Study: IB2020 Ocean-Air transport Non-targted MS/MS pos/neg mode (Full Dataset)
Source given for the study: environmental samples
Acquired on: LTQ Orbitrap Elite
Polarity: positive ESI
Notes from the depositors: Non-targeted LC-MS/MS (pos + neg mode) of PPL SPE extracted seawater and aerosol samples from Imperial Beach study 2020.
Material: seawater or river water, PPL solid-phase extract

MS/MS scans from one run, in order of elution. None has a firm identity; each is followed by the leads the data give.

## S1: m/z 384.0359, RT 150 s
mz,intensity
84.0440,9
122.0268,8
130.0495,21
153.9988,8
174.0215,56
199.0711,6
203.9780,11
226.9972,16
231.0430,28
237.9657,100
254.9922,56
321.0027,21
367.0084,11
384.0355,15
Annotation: Best ion formula, uncertain: C11H18N3O6S3+. (p = 0.69).
Possible structures for C11H19N3O7S3 [M+H-H2O]+ (probability): NC(CCC(=O)NC(CSSSCC(N)C(=O)O)C(=O)O)C(=O)O (in silico) 0.09; NC(CSSSCC(N)C(=O)NC(CCC(=O)O)C(=O)O)C(=O)O (in silico) 0.08; other 0.83
Peak assignments: m/z 84.0440 C4H6NO+; m/z 122.0268 C3H8NO2S+; m/z 130.0495 C5H8NO3+; m/z 153.9988 C3H8NO2S2+; m/z 174.0215 C6H8NO3S+; m/z 199.0711 C8H11N2O4+ (C3H7NO2S3 lost); m/z 203.9780 C6H6NO3S2+ (C5H12N2O3S lost); m/z 226.9972 C5H11N2O2S3+ (C6H7NO4 lost); m/z 231.0430 C8H11N2O4S+ (C3H7NO2S2 lost); m/z 237.9657 C6H8NO3S3+ (C5H10N2O3 lost); m/z 254.9922 C6H11N2O3S3+ (C5H7NO3 lost); m/z 321.0027 C10H13N2O4S3+ (CH5NO2 lost); m/z 367.0084 C11H15N2O6S3+ (NH3 lost); m/z 384.0355 precursor

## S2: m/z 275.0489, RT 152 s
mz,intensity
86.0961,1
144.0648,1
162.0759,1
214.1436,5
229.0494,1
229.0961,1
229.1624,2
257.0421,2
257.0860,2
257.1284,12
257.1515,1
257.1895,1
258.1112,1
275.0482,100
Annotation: Best ion formula, uncertain: C13H11N2O3S+. This scan alone may not settle the call.

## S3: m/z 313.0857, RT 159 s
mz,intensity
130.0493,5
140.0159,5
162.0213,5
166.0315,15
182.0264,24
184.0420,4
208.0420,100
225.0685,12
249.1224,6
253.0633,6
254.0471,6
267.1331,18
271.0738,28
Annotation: Likely Acetaminophen mercapturate, CC(=O)Nc1ccc(O)c(SCC(NC(C)=O)C(=O)O)c1 (C13H16N2O5S, [M+H]+). Class: Carboxylic acids and derivatives. (p = 0.72).
Possible structures for C13H16N2O5S [M+H]+ (probability): Acetaminophen mercapturate, CC(=O)Nc1ccc(O)c(SCC(NC(C)=O)C(=O)O)c1 0.72; CC(=O)Nc1ccc(O)cc1SCC(NC(C)=O)C(=O)O 0.04; other 0.24
Peak assignments: m/z 130.0493 C5H8NO3+ (C8H9NO2S lost); m/z 140.0159 C6H6NOS+ (C7H11NO4 lost); m/z 162.0213 C5H8NO3S+ (C8H9NO2 lost); m/z 166.0315 C8H8NOS+ (C5H9NO4 lost); m/z 182.0264 C8H8NO2S+ (C5H9NO3 lost); m/z 184.0420 C8H10NO2S+ (C5H7NO3 lost); m/z 208.0420 C10H10NO2S+ (C3H7NO3 lost); m/z 225.0685 C10H13N2O2S+ (C3H4O3 lost); m/z 249.1224 C13H17N2O3+ (O2S lost); m/z 253.0633 C11H13N2O3S+ (C2H4O2 lost); m/z 254.0471 C11H12NO4S+ (C2H5NO lost); m/z 271.0738 C11H15N2O4S+ (C2H2O lost)

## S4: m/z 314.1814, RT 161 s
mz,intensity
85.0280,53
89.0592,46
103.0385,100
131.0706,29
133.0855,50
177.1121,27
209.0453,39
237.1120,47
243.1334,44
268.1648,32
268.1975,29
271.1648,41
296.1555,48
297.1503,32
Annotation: Best ion formula, uncertain: C12H28NO8+.

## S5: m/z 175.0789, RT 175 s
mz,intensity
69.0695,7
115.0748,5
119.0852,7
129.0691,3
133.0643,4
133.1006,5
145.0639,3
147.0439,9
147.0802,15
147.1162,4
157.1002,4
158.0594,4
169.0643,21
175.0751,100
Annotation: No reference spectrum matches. Formula: undetermined. Fragments with one fitting formula: 115.0748 C6H11O2+, 69.0695 C5H9+.

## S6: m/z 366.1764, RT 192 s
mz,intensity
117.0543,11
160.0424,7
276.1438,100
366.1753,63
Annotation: Likely formula C15H27NO9 ([M+H]+, ion C15H28NO9+). (p = 0.80).
Possible structures for C15H27NO9 [M+H]+ (probability): COC(=O)COCCN(CCOCC(=O)OC)CCOCC(=O)OC 0.30; O=C(O)CCOCCN(CCOCCC(=O)O)CCOCCC(=O)O 0.14; 2-[bis(2-ethoxycarbonyloxyethyl)amino]ethyl ethyl carbonate, CCOC(=O)OCCN(CCOC(=O)OCC)CCOC(=O)OCC 0.04; other 0.52
Peak assignments: m/z 117.0543 C5H9O3+; m/z 276.1438 C12H22NO6+ (C3H6O3 lost); m/z 366.1753 precursor

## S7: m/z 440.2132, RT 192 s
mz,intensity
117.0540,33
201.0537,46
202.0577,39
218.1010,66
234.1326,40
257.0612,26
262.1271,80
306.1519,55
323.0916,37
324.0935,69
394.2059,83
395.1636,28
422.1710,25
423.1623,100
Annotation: The ion is C18H34NO11+. This scan alone may not settle the call.

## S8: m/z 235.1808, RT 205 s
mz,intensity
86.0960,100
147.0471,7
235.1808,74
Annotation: Likely formula C14H22N2O ([M+H]+, ion C14H23N2O+). This scan alone may not settle the call. (p = 0.92).
Peak assignments: m/z 86.0960 C5H12N+ (C9H11NO lost); m/z 235.1808 precursor

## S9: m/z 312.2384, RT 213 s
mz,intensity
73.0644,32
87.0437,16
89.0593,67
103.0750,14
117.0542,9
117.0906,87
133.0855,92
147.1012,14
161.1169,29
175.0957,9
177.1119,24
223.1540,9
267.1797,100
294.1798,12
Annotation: Likely formula C14H30O6 ([M+NH4]+, ion C14H34NO6+). Class: Organooxygen compounds. (p = 0.85).
Peak assignments: m/z 73.0644 C4H9O+; m/z 87.0437 C4H7O2+; m/z 89.0593 C4H9O2+; m/z 103.0750 C5H11O2+; m/z 117.0542 C5H9O3+ (C9H25NO3 lost); m/z 117.0906 C6H13O2+ (C8H21NO4 lost); m/z 133.0855 C6H13O3+ (C8H21NO3 lost); m/z 147.1012 C7H15O3+ (C7H19NO3 lost); m/z 161.1169 C8H17O3+ (C6H17NO3 lost); m/z 223.1540 C10H23O5+ (C4H11NO lost); m/z 267.1797 C12H27O6+ (C2H7N lost)

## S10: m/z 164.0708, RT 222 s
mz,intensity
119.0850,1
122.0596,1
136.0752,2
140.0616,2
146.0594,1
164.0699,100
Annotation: Likely formula C9H9NO2 ([M+H]+, ion C9H10NO2+).

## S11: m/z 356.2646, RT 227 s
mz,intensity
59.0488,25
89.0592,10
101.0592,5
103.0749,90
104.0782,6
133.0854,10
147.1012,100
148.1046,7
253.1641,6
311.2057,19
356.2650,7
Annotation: Likely formula C16H34O7 ([M+NH4]+, ion C16H38NO7+). Class: Organooxygen compounds. (p = 0.86).
Possible structures for C16H34O7 [M+NH4]+ (probability): CCCOCCOCCOCCOCCOCCOCCOC 0.08; COCCOCCOCCOCCOCCOCCOC(C)C 0.06; other 0.86
Peak assignments: m/z 59.0488 C3H7O+; m/z 89.0592 C4H9O2+; m/z 101.0592 C5H9O2+; m/z 103.0749 C5H11O2+; m/z 133.0854 C6H13O3+; m/z 147.1012 C7H15O3+; m/z 253.1641 C11H25O6+ (C5H13NO lost); m/z 311.2057 C14H31O7+ (C2H7N lost); m/z 356.2650 precursor

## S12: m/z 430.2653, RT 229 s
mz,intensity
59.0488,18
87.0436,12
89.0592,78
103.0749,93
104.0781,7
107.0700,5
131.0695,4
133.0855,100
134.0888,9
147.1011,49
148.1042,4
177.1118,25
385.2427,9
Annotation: Likely formula C18H36O10 ([M+NH4]+, ion C18H40NO10+). (p = 0.88).
Possible structures for C18H36O10 [M+NH4]+ (probability): COCCOCCOCCOCCOCCOCCOCCOCCOC=O 0.08; COCCOCCOCCOCCOCCOCCOCCOCCC(=O)O 0.06; other 0.86
Peak assignments: m/z 59.0488 C3H7O+; m/z 87.0436 C4H7O2+; m/z 89.0592 C4H9O2+; m/z 103.0749 C5H11O2+; m/z 107.0700 C4H11O3+; m/z 131.0695 C6H11O3+; m/z 133.0855 C6H13O3+; m/z 147.1011 C7H15O3+; m/z 177.1118 C8H17O4+; m/z 385.2427 C17H37O9+ (CH3NO lost)

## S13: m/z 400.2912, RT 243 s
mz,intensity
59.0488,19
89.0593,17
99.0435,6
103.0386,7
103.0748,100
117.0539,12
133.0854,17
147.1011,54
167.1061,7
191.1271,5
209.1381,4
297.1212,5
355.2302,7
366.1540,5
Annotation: Tentatively 1,4-bis[2-[2-(2-methoxyethoxy)ethoxy]ethoxy]butane, COCCOCCOCCOCCCCOCCOCCOCCOC or a related isomer (C18H38O8, [M+NH4]+). Class: Organooxygen compounds. (p = 0.50).
Peak assignments: m/z 59.0488 C3H7O+; m/z 89.0593 C4H9O2+; m/z 99.0435 C5H7O2+; m/z 103.0386 C4H7O3+; m/z 103.0748 C5H11O2+; m/z 117.0539 C5H9O3+; m/z 133.0854 C6H13O3+; m/z 147.1011 C7H15O3+; m/z 167.1061 C10H15O2+; m/z 191.1271 C9H19O4+; m/z 209.1381 C9H21O5+ (C9H21NO3 lost)

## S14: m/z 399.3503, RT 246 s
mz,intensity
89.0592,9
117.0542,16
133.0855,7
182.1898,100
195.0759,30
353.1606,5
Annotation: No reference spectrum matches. Formula: undetermined. Fragments with one fitting formula: 133.0855 C6H13O3+, 117.0542 C5H9O3+, 89.0592 C4H9O2+.

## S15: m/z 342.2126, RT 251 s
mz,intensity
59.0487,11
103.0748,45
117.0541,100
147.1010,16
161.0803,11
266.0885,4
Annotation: [M+NH4]+ of C14H28O8; best candidate, uncertain: COCCOCCOCCOCCOCCOCC(=O)OC. (p = 0.62).
Possible structures for C14H28O8 [M+NH4]+ (probability): COCCOCCOCCOCCOCCOCC(=O)OC 0.62; other 0.38
Peak assignments: m/z 59.0487 C3H7O+; m/z 103.0748 C5H11O2+; m/z 117.0541 C5H9O3+; m/z 147.1010 C7H15O3+ (C7H17NO5 lost); m/z 161.0803 C7H13O4+ (C7H19NO4 lost)

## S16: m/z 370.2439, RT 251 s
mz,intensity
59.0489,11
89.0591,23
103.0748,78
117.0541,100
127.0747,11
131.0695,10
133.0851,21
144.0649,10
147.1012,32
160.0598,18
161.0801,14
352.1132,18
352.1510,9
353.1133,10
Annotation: Likely formula C16H32O8 ([M+NH4]+, ion C16H36NO8+). (p = 0.83).
Possible structures for C16H32O8 [M+NH4]+ (probability): CCOC(=O)CCOCCOCCOCCOCCOCCOC 0.33; COC(=O)COCCOCCOCCOCCOCCOC(C)C 0.22; other 0.45
Peak assignments: m/z 59.0489 C3H7O+; m/z 89.0591 C4H9O2+; m/z 103.0748 C5H11O2+; m/z 117.0541 C5H9O3+; m/z 127.0747 C7H11O2+; m/z 131.0695 C6H11O3+; m/z 133.0851 C6H13O3+; m/z 147.1012 C7H15O3+; m/z 160.0598 C6H10NO4+; m/z 161.0801 C7H13O4+

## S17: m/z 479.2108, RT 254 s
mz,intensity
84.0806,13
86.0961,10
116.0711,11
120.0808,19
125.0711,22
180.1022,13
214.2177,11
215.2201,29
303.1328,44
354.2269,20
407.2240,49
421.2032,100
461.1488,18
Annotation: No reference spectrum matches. Formula: undetermined. Fragments with one fitting formula: 120.0808 C8H10N+, 86.0961 C5H12N+, 84.0806 C5H10N+. Often a marker: 120.0808 (phenylalanine immonium); isomers are possible.

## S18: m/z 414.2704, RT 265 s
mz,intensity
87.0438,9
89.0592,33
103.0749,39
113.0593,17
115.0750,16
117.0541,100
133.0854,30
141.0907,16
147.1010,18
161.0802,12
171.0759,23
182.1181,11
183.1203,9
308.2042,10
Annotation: Best ion formula, uncertain: C18H40NO9+. (p = 0.59).
Peak assignments: m/z 87.0438 C4H7O2+; m/z 89.0592 C4H9O2+; m/z 103.0749 C5H11O2+; m/z 113.0593 C6H9O2+; m/z 115.0750 C6H11O2+; m/z 117.0541 C5H9O3+; m/z 133.0854 C6H13O3+; m/z 141.0907 C8H13O2+; m/z 147.1010 C7H15O3+; m/z 161.0802 C7H13O4+

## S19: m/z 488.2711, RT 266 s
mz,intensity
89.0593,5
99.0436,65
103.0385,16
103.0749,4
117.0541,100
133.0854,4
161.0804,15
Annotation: [M+NH4]+ of C20H38O12; best candidate, uncertain: O=C(O)CCOCCOCCOCCOCCOCCOCCOCCOCCC(=O)O. Class: Carboxylic acids and derivatives. (p = 0.63).
Possible structures for C20H38O12 [M+NH4]+ (probability): O=C(O)CCOCCOCCOCCOCCOCCOCCOCCOCCC(=O)O 0.63; COC(=O)COCCOCCOCCOCCOCCOCCOCCOCC(=O)OC 0.07; other 0.30
Peak assignments: m/z 89.0593 C4H9O2+; m/z 99.0436 C5H7O2+; m/z 103.0385 C4H7O3+; m/z 103.0749 C5H11O2+; m/z 117.0541 C5H9O3+; m/z 133.0854 C6H13O3+; m/z 161.0804 C7H13O4+

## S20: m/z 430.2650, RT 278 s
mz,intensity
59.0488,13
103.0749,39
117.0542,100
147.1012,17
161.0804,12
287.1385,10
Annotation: [M+NH4]+ of C18H36O10; best candidate, uncertain: COCCOCCOCCOCCOCCOCCOCCOCC(=O)OC. Class: Carboxylic acids and derivatives. (p = 0.68).
Possible structures for C18H36O10 [M+NH4]+ (probability): COCCOCCOCCOCCOCCOCCOCCOCC(=O)OC 0.68; COCCOCCOCCOCCOCCOCCOCCOCCC(=O)O 0.05; other 0.27
Peak assignments: m/z 59.0488 C3H7O+; m/z 103.0749 C5H11O2+; m/z 117.0542 C5H9O3+; m/z 147.1012 C7H15O3+; m/z 161.0804 C7H13O4+

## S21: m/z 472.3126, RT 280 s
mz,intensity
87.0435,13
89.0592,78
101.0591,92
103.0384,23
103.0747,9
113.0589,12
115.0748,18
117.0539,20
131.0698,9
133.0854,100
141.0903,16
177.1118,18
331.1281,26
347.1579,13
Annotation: Likely formula C21H42O10 ([M+NH4]+, ion C21H46NO10+). (p = 0.82).
Possible structures for C21H42O10 [M+NH4]+ (probability): CC(C)(C)OC(=O)CCOCCOCCOCCOCCOCCOCCOCCO 0.06; COC(=O)CCOCCOCCOCCOCCOCCOCCOCCOC(C)C 0.06; C=CCOCCOCCOCCOCCOCCOCCOCCOCCOCCO 0.05; other 0.83
Peak assignments: m/z 87.0435 C4H7O2+; m/z 89.0592 C4H9O2+; m/z 101.0591 C5H9O2+; m/z 103.0384 C4H7O3+; m/z 103.0747 C5H11O2+; m/z 113.0589 C6H9O2+; m/z 115.0748 C6H11O2+; m/z 117.0539 C5H9O3+; m/z 131.0698 C6H11O3+; m/z 133.0854 C6H13O3+; m/z 141.0903 C8H13O2+; m/z 177.1118 C8H17O4+

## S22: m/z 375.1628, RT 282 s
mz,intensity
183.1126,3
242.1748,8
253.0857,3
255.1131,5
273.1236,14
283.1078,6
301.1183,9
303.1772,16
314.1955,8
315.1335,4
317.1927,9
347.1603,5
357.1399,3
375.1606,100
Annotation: The ion is C15H28NaO9+. This ion alone may not settle the call.

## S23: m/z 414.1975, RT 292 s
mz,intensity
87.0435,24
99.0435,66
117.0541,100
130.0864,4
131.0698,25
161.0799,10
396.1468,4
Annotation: Likely formula C16H28O11 ([M+NH4]+, ion C16H32NO11+). (p = 0.84).
Peak assignments: m/z 87.0435 C4H7O2+; m/z 99.0435 C5H7O2+; m/z 117.0541 C5H9O3+; m/z 131.0698 C6H11O3+; m/z 161.0799 C7H13O4+

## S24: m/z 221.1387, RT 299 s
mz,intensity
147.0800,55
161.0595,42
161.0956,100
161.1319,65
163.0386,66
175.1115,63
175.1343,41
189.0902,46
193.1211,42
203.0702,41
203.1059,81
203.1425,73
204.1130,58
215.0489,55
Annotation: Best ion formula, uncertain: C10H21O5+. This ion alone may not settle the call.

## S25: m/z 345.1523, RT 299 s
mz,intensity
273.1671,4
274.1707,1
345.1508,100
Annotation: Best ion formula, uncertain: C14H26NaO8+. (p = 0.78).
Peak assignments: m/z 273.1671 C12H26NaO5+ (C2O3 lost); m/z 345.1508 precursor

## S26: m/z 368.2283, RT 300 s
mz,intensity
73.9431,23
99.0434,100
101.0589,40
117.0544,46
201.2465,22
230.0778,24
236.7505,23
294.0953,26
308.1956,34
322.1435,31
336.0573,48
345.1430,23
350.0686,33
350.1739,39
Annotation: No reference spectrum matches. Formula: undetermined. Fragments with one fitting formula: 117.0544 C5H9O3+, 101.0589 C5H9O2+, 99.0434 C5H7O2+.

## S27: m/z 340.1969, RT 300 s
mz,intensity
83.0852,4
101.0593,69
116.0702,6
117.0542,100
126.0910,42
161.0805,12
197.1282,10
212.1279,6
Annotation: Best ion formula, uncertain: C14H30NO8+. This ion alone may not settle the call. (p = 0.76).
Peak assignments: m/z 83.0852 C6H11+; m/z 101.0593 C5H9O2+; m/z 117.0542 C5H9O3+; m/z 161.0805 C7H13O4+ (C7H17NO4 lost); m/z 212.1279 C11H18NO3+ (C3H12O5 lost)

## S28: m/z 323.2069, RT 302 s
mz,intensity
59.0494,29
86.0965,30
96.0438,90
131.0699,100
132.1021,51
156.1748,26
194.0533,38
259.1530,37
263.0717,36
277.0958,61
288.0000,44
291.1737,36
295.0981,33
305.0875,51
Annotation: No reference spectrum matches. Formula: undetermined. Fragments with one fitting formula: 131.0699 C6H11O3+, 96.0438 C5H6NO+, 86.0965 C5H12N+. Often a marker: 86.0965 (leucine or isoleucine immonium); isomers are possible.

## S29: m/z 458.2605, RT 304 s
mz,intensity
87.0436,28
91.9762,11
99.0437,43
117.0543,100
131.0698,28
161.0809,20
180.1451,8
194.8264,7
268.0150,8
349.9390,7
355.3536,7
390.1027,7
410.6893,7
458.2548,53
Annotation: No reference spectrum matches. Formula candidates: C19H40NO11+, score 0.24. Fragments with one fitting formula: 131.0698 C6H11O3+, 117.0543 C5H9O3+, 99.0437 C5H7O2+, 87.0436 C4H7O2+.
